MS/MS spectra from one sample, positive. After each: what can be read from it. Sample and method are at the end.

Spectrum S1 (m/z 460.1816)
319.118:60[C17H19O6+] 347.113:65[C18H19O7+] 361.128:53[C19H21O7+] 365.124:84[C18H21O8+] 379.139:91[C19H23O8+] 393.116:59 397.149:51 407.126:67 407.172:47 425.140:100
ID: C20H30NO11+; most likely C20H26O11 as [M+NH4]+. No structure assigned. (p = 0.97). Elutes at 4.8 min.

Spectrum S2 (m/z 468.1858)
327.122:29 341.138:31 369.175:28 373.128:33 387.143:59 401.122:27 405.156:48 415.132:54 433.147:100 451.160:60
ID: Composition C22H30NO10+; not identified further. Elutes at 4.8 min.

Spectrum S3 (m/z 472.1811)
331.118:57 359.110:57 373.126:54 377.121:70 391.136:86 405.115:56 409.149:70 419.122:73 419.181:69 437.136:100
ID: C21H30NO11+; most likely C21H26O11 as [M+NH4]+. No structure assigned. Elutes at 4.8 min.

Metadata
Source given for the study: environmental samples
Acquired on: Q Exactive
Preparation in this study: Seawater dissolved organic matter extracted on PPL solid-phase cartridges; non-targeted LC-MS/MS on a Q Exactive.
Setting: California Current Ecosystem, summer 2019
Extract: PPL solid-phase extraction
Material: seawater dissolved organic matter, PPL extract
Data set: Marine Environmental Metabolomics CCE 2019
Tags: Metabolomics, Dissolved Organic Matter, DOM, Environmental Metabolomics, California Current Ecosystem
